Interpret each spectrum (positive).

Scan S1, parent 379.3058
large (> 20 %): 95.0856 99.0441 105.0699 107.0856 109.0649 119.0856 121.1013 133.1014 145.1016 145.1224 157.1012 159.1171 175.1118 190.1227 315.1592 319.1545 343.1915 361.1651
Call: Best ion formula, uncertain: C20H43O6+. The call may need more than this one scan. Elutes at 7.3 min.
Peak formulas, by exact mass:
- 95.0856 = C7H11+
- 99.0441 = C5H7O2+
- 105.0699 = C8H9+
- 107.0856 = C8H11+
- 109.0649 = C7H9O+
- 119.0856 = C9H11+
- 121.1013 = C9H13+
- 133.1014 = C10H13+
- 145.1016 = C11H13+
- 145.1224 = C8H17O2+
- 157.1012 = C12H13+
- 159.1171 = C12H15+
- 175.1118 = C12H15O+

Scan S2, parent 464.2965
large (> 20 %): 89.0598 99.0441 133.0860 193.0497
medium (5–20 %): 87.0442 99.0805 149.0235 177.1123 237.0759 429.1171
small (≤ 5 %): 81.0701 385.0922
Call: Candidate ion formulas, none certain: C21H42N3O8+ 0.19. Fragments with one fitting formula: 133.0860 C6H13O3+, 99.0805 C6H11O+, 99.0441 C5H7O2+, 89.0598 C4H9O2+, 87.0442 C4H7O2+. Commonly read as 133.0860 (polyethylene glycol unit), 89.0598 (polyethylene glycol unit), though other structures fit. Elutes at 7.3 min.

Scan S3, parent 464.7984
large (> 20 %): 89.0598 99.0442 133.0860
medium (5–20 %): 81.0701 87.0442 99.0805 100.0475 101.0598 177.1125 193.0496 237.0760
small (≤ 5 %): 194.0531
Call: Fragments with one fitting formula: 133.0860 C6H13O3+, 101.0598 C5H9O2+, 99.0805 C6H11O+, 99.0442 C5H7O2+, 89.0598 C4H9O2+, 87.0442 C4H7O2+, 81.0701 C6H9+. Commonly read as 133.0860 (polyethylene glycol unit), 89.0598 (polyethylene glycol unit), though other structures fit. Elutes at 7.3 min.

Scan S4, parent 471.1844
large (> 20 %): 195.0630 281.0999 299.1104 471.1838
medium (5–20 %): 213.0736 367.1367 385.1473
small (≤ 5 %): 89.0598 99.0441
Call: Likely CC(O)CC(=O)OC(C)CC(=O)OC(C)CC(=O)OC(C)CC(=O)OC(C)CC(=O)O (C20H32O11, [M+Na]+). Likely class: Carboxylic acids and derivatives. Elutes at 7.3 min.
Possible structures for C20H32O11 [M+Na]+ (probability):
- 0.76 CC(O)CC(=O)OC(C)CC(=O)OC(C)CC(=O)OC(C)CC(=O)OC(C)CC(=O)O
- 0.24 not listed
Peak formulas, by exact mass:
- 89.0598 = C4H9O2+
- 99.0441 = C5H7O2+
- 195.0630 = C8H12NaO4+
- 213.0736 = C8H14NaO5+
- 281.0999 = C12H18NaO6+
- 299.1104 = C12H20NaO7+
- 367.1367 = C16H24NaO8+
- 385.1473 = C16H26NaO9+
- 471.1838 = precursor

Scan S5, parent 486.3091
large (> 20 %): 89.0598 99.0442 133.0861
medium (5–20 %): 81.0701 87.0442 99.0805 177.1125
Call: Best ion formula, uncertain: C22H46NO10+. The selected precursor is its M+2 isotope peak. Elutes at 7.3 min.

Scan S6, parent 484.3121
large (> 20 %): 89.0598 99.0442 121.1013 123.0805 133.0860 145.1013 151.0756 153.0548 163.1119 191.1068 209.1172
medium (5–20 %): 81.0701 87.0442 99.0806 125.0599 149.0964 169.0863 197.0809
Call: Ion C22H46NO10+, likely [M+NH4]+ of C22H42O10; structure open. Elutes at 7.4 min.
Peak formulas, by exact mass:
- 81.0701 = C6H9+
- 87.0442 = C4H7O2+
- 89.0598 = C4H9O2+
- 99.0442 = C5H7O2+
- 99.0806 = C6H11O+
- 121.1013 = C9H13+
- 123.0805 = C8H11O+
- 125.0599 = C7H9O2+
- 133.0860 = C6H13O3+
- 145.1013 = C11H13+
- 149.0964 = C10H13O+
- 151.0756 = C9H11O2+
- 153.0548 = C8H9O3+
- 163.1119 = C11H15O+
- 169.0863 = C9H13O3+
- 191.1068 = C12H15O2+
- 197.0809 = C10H13O4+
- 209.1172 = C12H17O3+

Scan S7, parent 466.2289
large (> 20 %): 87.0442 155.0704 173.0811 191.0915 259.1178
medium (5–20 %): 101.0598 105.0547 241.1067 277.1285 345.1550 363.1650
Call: Likely CC(O)CC(=O)OC(C)CC(=O)OC(C)CC(=O)OC(C)CC(=O)OC(C)CC(=O)O (C20H32O11, [M+NH4]+). Likely class: Carboxylic acids and derivatives. Elutes at 7.4 min.
Possible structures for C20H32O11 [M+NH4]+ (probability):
- 0.73 CC(O)CC(=O)OC(C)CC(=O)OC(C)CC(=O)OC(C)CC(=O)OC(C)CC(=O)O
- 0.27 not listed
Peak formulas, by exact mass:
- 87.0442 = C4H7O2+
- 101.0598 = C5H9O2+
- 105.0547 = C4H9O3+
- 155.0704 = C8H11O3+
- 173.0811 = C8H13O4+
- 191.0915 = C8H15O5+
- 241.1067 = C12H17O5+
- 259.1178 = C12H19O6+
- 277.1285 = C12H21O7+
- 345.1550 = C16H25O8+
- 363.1650 = C16H27O9+

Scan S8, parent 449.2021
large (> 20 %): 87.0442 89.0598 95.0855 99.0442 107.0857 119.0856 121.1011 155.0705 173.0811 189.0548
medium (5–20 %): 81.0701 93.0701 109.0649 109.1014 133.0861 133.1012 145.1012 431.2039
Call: Tentatively CC(O)CC(=O)OC(C)CC(=O)OC(C)CC(=O)OC(C)CC(=O)OC(C)CC(=O)O or a related isomer (C20H32O11, [M+H]+). Likely class: Carboxylic acids and derivatives. Elutes at 7.4 min.
Possible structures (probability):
- 0.27 CC(O)CC(=O)OC(C)CC(=O)OC(C)CC(=O)OC(C)CC(=O)OC(C)CC(=O)O as [M+H]+
- 0.04 CC(O)CC(=O)OCC(OC(=O)CC(C)O)C(COC(=O)CC(C)O)OC(=O)CC(C)O as [M+H-H2O]+
- 0.69 not listed
Peak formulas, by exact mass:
- 81.0701 = C6H9+
- 87.0442 = C4H7O2+
- 89.0598 = C4H9O2+
- 93.0701 = C7H9+
- 95.0855 = C7H11+
- 99.0442 = C5H7O2+
- 107.0857 = C8H11+
- 109.0649 = C7H9O+
- 109.1014 = C8H13+
- 119.0856 = C9H11+
- 121.1011 = C9H13+
- 133.0861 = C6H13O3+
- 133.1012 = C10H13+
- 145.1012 = C11H13+
- 155.0705 = C8H11O3+
- 173.0811 = C8H13O4+
- 189.0548 = C11H9O3+

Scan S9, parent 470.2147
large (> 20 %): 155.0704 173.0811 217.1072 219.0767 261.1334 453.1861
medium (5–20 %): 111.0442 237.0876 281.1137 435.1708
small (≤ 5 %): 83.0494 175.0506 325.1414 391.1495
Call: Candidate ion formulas, none certain: C21H32N3O9+ 0.34. Fragments with one fitting formula: 173.0811 C8H13O4+, 155.0704 C8H11O3+, 111.0442 C6H7O2+. Elutes at 7.4 min.

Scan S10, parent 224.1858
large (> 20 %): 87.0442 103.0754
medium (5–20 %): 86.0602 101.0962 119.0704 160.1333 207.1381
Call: Ion C10H26NO4+, likely [M+NH4]+ of C10H22O4; structure open. Elutes at 7.4 min.
Possible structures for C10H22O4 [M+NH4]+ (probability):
- 0.19 1-[2-(2,2-dimethoxyethoxy)ethoxy]butane, CCCCOCCOCC(OC)OC
- 0.81 not listed
Peak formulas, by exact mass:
- 87.0442 = C4H7O2+
- 101.0962 = C6H13O+
- 103.0754 = C5H11O2+
- 119.0704 = C5H11O3+
- 160.1333 = C8H18NO2+

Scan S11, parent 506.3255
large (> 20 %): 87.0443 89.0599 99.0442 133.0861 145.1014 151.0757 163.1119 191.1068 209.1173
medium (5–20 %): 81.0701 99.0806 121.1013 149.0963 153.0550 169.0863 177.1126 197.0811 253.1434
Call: Candidate ion formulas, none certain: C25H49NO7P+ 0.08. Fragments with one fitting formula: 169.0863 C9H13O3+, 163.1119 C11H15O+, 153.0550 C8H9O3+, 151.0757 C9H11O2+, 149.0963 C10H13O+, 145.1014 C11H13+, 133.0861 C6H13O3+, 121.1013 C9H13+, 99.0806 C6H11O+, 99.0442 C5H7O2+, 89.0599 C4H9O2+, 87.0443 C4H7O2+, 81.0701 C6H9+. Commonly read as 133.0861 (polyethylene glycol unit), 89.0599 (polyethylene glycol unit), though other structures fit. Elutes at 7.4 min.

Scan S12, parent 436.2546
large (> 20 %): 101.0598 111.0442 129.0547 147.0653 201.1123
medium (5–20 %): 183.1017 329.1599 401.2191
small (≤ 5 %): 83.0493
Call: [M+NH4]+ of C20H34O9; best candidate, uncertain: (AA-BD)2 linear, O=C(O)CCCCC(=O)OCCCCOC(=O)CCCCC(=O)OCCCCO. Likely class: Hydroxy acids and derivatives. Elutes at 7.5 min.
Possible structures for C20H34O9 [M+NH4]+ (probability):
- 0.63 (AA-BD)2 linear, O=C(O)CCCCC(=O)OCCCCOC(=O)CCCCC(=O)OCCCCO
- 0.37 not listed
Peak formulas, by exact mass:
- 83.0493 = C5H7O+
- 101.0598 = C5H9O2+
- 111.0442 = C6H7O2+
- 129.0547 = C6H9O3+
- 147.0653 = C6H11O4+
- 183.1017 = C10H15O3+
- 201.1123 = C10H17O4+

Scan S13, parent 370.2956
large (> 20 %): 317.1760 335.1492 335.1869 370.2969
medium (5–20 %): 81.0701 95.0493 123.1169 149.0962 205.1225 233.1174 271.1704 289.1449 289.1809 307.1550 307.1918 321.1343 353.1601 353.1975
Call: Best ion formula, uncertain: C21H40NO4+. Much of the strong signal is not assigned to this ion. Elutes at 7.5 min.

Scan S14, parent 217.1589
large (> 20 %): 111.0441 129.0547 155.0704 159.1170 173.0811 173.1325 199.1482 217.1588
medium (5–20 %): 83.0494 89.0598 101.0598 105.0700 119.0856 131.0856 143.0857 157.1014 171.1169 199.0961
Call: The ion is C15H21O+. Much of the strong signal is not assigned to this ion. Elutes at 7.5 min.

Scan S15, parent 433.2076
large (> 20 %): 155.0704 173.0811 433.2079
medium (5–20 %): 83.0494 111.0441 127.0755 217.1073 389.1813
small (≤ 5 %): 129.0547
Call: [M+H]+ of C20H32O10; best candidate, uncertain: 1,4,7,14,17,20-hexaoxacyclohexacosane-8,13,21,26-tetrone, O=C1CCCCC(=O)OCCOCCOC(=O)CCCCC(=O)OCCOCCO1. Likely class: Carboxylic acids and derivatives. Elutes at 7.6 min.
Possible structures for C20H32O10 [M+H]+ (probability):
- 0.66 1,4,7,14,17,20-hexaoxacyclohexacosane-8,13,21,26-tetrone, O=C1CCCCC(=O)OCCOCCOC(=O)CCCCC(=O)OCCOCCO1
- 0.34 not listed
Peak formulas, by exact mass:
- 83.0494 = C5H7O+
- 111.0441 = C6H7O2+
- 127.0755 = C7H11O2+
- 129.0547 = C6H9O3+
- 155.0704 = C8H11O3+
- 173.0811 = C8H13O4+
- 217.1073 = C10H17O5+
- 389.1813 = C18H29O9+
- 433.2079 = precursor

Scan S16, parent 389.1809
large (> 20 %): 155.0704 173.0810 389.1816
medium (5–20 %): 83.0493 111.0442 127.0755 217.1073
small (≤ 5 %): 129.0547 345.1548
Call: Best ion formula, uncertain: C18H29O9+. Elutes at 7.6 min.
Peak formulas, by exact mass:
- 83.0493 = C5H7O+
- 111.0442 = C6H7O2+
- 127.0755 = C7H11O2+
- 129.0547 = C6H9O3+
- 155.0704 = C8H11O3+
- 173.0810 = C8H13O4+
- 217.1073 = C10H17O5+
- 345.1548 = C16H25O8+
- 389.1816 = precursor

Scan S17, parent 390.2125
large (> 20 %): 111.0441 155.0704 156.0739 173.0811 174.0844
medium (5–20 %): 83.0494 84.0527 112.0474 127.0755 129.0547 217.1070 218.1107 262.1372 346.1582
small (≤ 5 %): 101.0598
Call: Ion C18H32NO8+, likely [M+NH4]+ of C18H28O8; structure open. Elutes at 7.6 min.
Peak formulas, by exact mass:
- 83.0494 = C5H7O+
- 101.0598 = C5H9O2+
- 111.0441 = C6H7O2+
- 127.0755 = C7H11O2+
- 129.0547 = C6H9O3+
- 155.0704 = C8H11O3+
- 173.0811 = C8H13O4+
- 217.1070 = C10H17O5+

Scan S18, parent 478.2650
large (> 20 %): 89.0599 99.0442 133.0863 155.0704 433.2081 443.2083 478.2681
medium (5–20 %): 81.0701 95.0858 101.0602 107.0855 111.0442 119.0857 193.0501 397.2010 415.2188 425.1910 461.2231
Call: Ion C22H40NO10+, likely [M+NH4]+ of C22H36O10; structure open. This scan alone may not settle the call. Elutes at 7.6 min.
Peak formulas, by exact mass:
- 81.0701 = C6H9+
- 89.0599 = C4H9O2+
- 95.0858 = C7H11+
- 99.0442 = C5H7O2+
- 101.0602 = C5H9O2+
- 107.0855 = C8H11+
- 111.0442 = C6H7O2+
- 119.0857 = C9H11+
- 133.0863 = C6H13O3+
- 155.0704 = C8H11O3+
- 193.0501 = C10H9O4+
- 433.2081 = C20H33O10+
- 478.2681 = precursor

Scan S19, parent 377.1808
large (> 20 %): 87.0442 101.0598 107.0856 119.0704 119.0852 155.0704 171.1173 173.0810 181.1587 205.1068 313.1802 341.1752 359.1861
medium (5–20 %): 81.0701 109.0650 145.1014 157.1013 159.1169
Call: Best ion formula, uncertain: C17H29O9+. Elutes at 7.7 min.
Peak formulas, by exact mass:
- 81.0701 = C6H9+
- 87.0442 = C4H7O2+
- 101.0598 = C5H9O2+
- 107.0856 = C8H11+
- 109.0650 = C7H9O+
- 119.0704 = C5H11O3+
- 119.0852 = C9H11+
- 145.1014 = C11H13+
- 155.0704 = C8H11O3+
- 157.1013 = C12H13+
- 159.1169 = C12H15+
- 171.1173 = C13H15+
- 173.0810 = C8H13O4+
- 181.1587 = C12H21O+
- 205.1068 = C9H17O5+

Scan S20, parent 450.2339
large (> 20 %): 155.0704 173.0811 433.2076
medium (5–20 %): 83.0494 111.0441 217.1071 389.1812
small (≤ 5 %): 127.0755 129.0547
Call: Tentatively 1,4,7,14,17,20-hexaoxacyclohexacosane-8,13,21,26-tetrone, O=C1CCCCC(=O)OCCOCCOC(=O)CCCCC(=O)OCCOCCO1 or a related isomer (C20H32O10, [M+NH4]+). Likely class: Carboxylic acids and derivatives. Elutes at 7.7 min.
Possible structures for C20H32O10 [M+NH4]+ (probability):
- 0.33 1,4,7,14,17,20-hexaoxacyclohexacosane-8,13,21,26-tetrone, O=C1CCCCC(=O)OCCOCCOC(=O)CCCCC(=O)OCCOCCO1
- 0.67 not listed
Peak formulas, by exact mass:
- 83.0494 = C5H7O+
- 111.0441 = C6H7O2+
- 127.0755 = C7H11O2+
- 129.0547 = C6H9O3+
- 155.0704 = C8H11O3+
- 173.0811 = C8H13O4+
- 217.1071 = C10H17O5+
- 389.1812 = C18H29O9+
- 433.2076 = C20H33O10+

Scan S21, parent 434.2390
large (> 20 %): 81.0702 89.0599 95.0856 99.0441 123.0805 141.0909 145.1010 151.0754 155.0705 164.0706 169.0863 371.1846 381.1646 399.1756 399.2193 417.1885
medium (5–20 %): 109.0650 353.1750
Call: The ion is C20H36NO9+. This scan alone may not settle the call. Elutes at 7.7 min.
Peak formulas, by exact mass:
- 81.0702 = C6H9+
- 89.0599 = C4H9O2+
- 95.0856 = C7H11+
- 99.0441 = C5H7O2+
- 109.0650 = C7H9O+
- 123.0805 = C8H11O+
- 141.0909 = C8H13O2+
- 145.1010 = C11H13+
- 151.0754 = C9H11O2+
- 155.0705 = C8H11O3+
- 164.0706 = C9H10NO2+
- 169.0863 = C9H13O3+

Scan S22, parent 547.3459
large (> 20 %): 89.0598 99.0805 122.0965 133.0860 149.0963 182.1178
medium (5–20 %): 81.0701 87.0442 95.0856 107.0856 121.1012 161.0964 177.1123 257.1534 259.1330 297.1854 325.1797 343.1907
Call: Fragments with one fitting formula: 149.0963 C10H13O+, 133.0860 C6H13O3+, 122.0965 C8H12N+, 121.1012 C9H13+, 107.0856 C8H11+, 99.0805 C6H11O+, 95.0856 C7H11+, 89.0598 C4H9O2+, 87.0442 C4H7O2+, 81.0701 C6H9+. Commonly read as 133.0860 (polyethylene glycol unit), 89.0598 (polyethylene glycol unit), though other structures fit. Elutes at 7.7 min.

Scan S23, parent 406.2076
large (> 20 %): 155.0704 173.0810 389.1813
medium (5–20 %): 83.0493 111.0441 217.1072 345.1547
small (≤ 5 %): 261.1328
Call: [M+NH4]+ of C18H28O9; best candidate, uncertain: 1,4,7,14,17-pentaoxacyclotricosane-8,13,18,23-tetrone, O=C1CCCCC(=O)OCCOC(=O)CCCCC(=O)OCCOCCO1. Likely class: Carboxylic acids and derivatives. Elutes at 7.7 min.
Possible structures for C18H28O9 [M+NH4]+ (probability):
- 0.63 1,4,7,14,17-pentaoxacyclotricosane-8,13,18,23-tetrone, O=C1CCCCC(=O)OCCOC(=O)CCCCC(=O)OCCOCCO1
- 0.37 not listed
Peak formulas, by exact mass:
- 83.0493 = C5H7O+
- 111.0441 = C6H7O2+
- 155.0704 = C8H11O3+
- 173.0810 = C8H13O4+
- 217.1072 = C10H17O5+
- 261.1328 = C12H21O6+
- 345.1547 = C16H25O8+
- 389.1813 = C18H29O9+

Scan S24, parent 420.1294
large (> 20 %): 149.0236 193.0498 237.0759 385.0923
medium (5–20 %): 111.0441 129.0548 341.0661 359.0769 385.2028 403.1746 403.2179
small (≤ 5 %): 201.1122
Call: [M+NH4]+ of C20H18O9; best candidate, uncertain: O=C(O)c1ccc(C(=O)OCCOC(=O)c2ccc(C(=O)OCCO)cc2)cc1. Likely class: Benzene and substituted derivatives. Elutes at 7.7 min.
Possible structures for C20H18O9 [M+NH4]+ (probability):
- 0.58 O=C(O)c1ccc(C(=O)OCCOC(=O)c2ccc(C(=O)OCCO)cc2)cc1
- 0.05 O=C(O)c1cccc(C(=O)OCCOC(=O)c2ccc(C(=O)OCCO)cc2)c1
- 0.37 not listed
Peak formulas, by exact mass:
- 111.0441 = C6H7O2+
- 129.0548 = C6H9O3+
- 149.0236 = C8H5O3+
- 193.0498 = C10H9O4+
- 201.1122 = C10H17O4+
- 237.0759 = C12H13O5+
- 341.0661 = C18H13O7+
- 359.0769 = C18H15O8+
- 385.0923 = C20H17O8+

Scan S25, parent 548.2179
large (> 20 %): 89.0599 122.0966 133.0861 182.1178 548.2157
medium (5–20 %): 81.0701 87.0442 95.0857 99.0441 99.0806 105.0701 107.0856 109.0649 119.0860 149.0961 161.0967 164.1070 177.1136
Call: Candidate ion formulas, none certain: C20H38NO16+ 0.44; C24H40NO9P2+ 0.42. Fragments with one fitting formula: 164.1070 C10H14NO+, 149.0961 C10H13O+, 133.0861 C6H13O3+, 122.0966 C8H12N+, 119.0860 C9H11+, 109.0649 C7H9O+, 107.0856 C8H11+, 105.0701 C8H9+, 99.0806 C6H11O+, 99.0441 C5H7O2+, 95.0857 C7H11+, 89.0599 C4H9O2+, 87.0442 C4H7O2+, 81.0701 C6H9+. Commonly read as 133.0861 (polyethylene glycol unit), 89.0599 (polyethylene glycol unit), though other structures fit. Elutes at 7.7 min.

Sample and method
Source given for the study: environmental samples
Acquired on: Q Exactive
Preparation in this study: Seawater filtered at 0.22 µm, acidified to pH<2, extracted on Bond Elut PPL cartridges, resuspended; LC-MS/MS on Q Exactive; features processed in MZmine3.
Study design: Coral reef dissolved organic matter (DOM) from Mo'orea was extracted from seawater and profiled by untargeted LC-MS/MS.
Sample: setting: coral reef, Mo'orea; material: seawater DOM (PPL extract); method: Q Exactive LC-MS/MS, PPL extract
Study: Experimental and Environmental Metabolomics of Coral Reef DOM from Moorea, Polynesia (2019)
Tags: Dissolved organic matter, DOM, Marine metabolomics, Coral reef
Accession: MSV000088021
